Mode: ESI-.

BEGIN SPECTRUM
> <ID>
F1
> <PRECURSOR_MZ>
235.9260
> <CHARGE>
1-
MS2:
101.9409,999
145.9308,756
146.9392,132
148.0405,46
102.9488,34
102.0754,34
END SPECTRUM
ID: Reads as inorganic or metal-containing ion. (p = 0.80). Elutes at 1.4 min. Collision energy 30.

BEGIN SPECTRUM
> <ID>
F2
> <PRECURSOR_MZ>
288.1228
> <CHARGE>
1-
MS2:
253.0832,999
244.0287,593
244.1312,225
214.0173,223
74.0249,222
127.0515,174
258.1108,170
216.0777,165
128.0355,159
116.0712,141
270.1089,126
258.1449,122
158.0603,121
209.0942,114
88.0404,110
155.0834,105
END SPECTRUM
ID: Best ion formula, uncertain: C11H19ClN5O2-. Another ion of the same compound would help confirm this. Elutes at 1.4 min. Collision energy 30.

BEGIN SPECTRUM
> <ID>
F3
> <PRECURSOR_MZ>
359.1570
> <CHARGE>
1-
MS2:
324.1203,999 "C14H18N3O6- loss of H2O + NH3"
227.1036,897 "C10H15N2O4-"
127.0516,212 "C5H7N2O2-"
341.1457,201 "C14H21N4O6- loss of H2O"
183.1135,171 "C9H15N2O2-"
226.1202,168 "C10H16N3O3-"
262.1205,141 "C13H16N3O3- loss of CH7NO4"
145.0615,136 "C5H9N2O3-"
128.0358,124 "C5H6NO3-"
315.1680,119 "C13H23N4O5- loss of CO2"
209.0931,107 "C10H13N2O3-"
116.0716,106 "C5H10NO2-"
181.0624,100 "C8H9N2O3-"
271.1785,100 "C12H23N4O3- loss of C2O4"
74.0248,86 "C2H4NO2-"
114.0195,82 "C4H4NO3-"
315.2086,56
96.0088,54 "C4H2NO2-"
113.0359,52 "C4H5N2O2-"
244.1313,51
131.0464,50 "C4H7N2O3-"
181.0979,48 "C9H13N2O2-"
END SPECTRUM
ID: [M-H]- of C14H24N4O7; a weak lead is Asp-Gln-Val, CC(C)C(NC(=O)C(CCC(N)=O)NC(=O)C(N)CC(=O)O)C(=O)O or something close to it. (p = 0.51). Elutes at 1.4 min. Collision energy 30.
Chance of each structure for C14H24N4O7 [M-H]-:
- Asp-Gln-Val, CC(C)C(NC(=O)C(CCC(N)=O)NC(=O)C(N)CC(=O)O)C(=O)O: 0.14
- something else: 0.86

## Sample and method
Species: Lacticaseibacillus casei
Instrument: Thermo Orbitrap Exploris 120
Preparation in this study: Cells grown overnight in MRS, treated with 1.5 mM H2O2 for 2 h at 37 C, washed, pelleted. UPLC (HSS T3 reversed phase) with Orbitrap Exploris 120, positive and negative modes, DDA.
Time: 2 hours
Material: bacterial cells
Medium: MRS
Dose: 1.5 mM
Method: negative ion mode, reversed phase
Genotype: evolved strain
Treatment: hydrogen peroxide oxidative stress
Title: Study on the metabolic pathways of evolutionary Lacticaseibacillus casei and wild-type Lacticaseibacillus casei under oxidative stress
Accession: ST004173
